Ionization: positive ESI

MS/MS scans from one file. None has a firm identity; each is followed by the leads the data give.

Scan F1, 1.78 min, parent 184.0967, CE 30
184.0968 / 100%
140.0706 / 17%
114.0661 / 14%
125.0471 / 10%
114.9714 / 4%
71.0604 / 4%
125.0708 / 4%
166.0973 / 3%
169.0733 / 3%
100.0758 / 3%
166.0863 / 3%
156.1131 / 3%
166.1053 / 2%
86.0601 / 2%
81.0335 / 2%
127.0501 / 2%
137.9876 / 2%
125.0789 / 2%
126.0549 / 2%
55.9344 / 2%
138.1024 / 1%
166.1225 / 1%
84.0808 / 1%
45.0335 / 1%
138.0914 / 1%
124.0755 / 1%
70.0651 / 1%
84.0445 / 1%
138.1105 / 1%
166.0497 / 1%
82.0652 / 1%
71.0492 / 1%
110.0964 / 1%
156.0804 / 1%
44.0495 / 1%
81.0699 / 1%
Likely 4(1H)-Pyridinone, 2-ethyl-3-hydroxy-1-(2-hydroxyethyl)-, CCc1c(O)c(=O)ccn1CCO (C9H13NO3, [M+H]+). Estimated probability 0.71.
Ranked candidates for C9H13NO3 [M+H]+: 4(1H)-Pyridinone, 2-ethyl-3-hydroxy-1-(2-hydroxyethyl)-, CCc1c(O)c(=O)ccn1CCO (71%) | something else (29%)
Annotated peaks: 184.0968 precursor | 169.0733 C8H11NO3+• | 166.0863 C9H12NO2+ | 140.0706 C7H10NO2+ | 138.0914 C8H12NO+ | 126.0549 C6H8NO2+ | 125.0471 C6H7NO2+• | 124.0755 C7H10NO+ | 100.0758 C5H10NO+ | 86.0601 C4H8NO+ | 84.0808 C5H10N+ | 84.0445 C4H6NO+ | 81.0335 C5H5O+ | 70.0651 C4H8N+ | 45.0335 C2H5O+

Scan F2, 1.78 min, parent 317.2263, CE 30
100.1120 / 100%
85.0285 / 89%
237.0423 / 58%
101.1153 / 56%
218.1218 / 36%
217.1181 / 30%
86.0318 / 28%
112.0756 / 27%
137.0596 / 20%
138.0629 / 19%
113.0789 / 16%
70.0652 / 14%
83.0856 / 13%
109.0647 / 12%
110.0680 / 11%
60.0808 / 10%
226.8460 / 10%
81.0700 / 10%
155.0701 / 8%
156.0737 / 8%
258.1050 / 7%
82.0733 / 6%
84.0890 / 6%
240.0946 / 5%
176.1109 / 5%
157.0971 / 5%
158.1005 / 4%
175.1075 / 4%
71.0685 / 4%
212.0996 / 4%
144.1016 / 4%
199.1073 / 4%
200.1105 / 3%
Fragments with one fitting formula: 112.0756 C6H10NO+, 109.0647 C7H9O+, 100.1120 C6H14N+, 85.0285 C4H5O2+, 83.0856 C6H11+, 81.0700 C6H9+, 70.0652 C4H8N+, 60.0808 C3H10N+. Often a marker: 85.0285 (the acylcarnitine marker); isomers are possible.

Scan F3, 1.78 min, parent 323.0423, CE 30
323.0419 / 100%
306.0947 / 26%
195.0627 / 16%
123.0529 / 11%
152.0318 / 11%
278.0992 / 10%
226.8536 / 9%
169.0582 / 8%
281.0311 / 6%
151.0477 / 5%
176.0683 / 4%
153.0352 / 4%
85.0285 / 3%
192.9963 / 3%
Neutral losses: C2H2O to 281.0311. Fragments with one fitting formula: 85.0285 C4H5O2+.
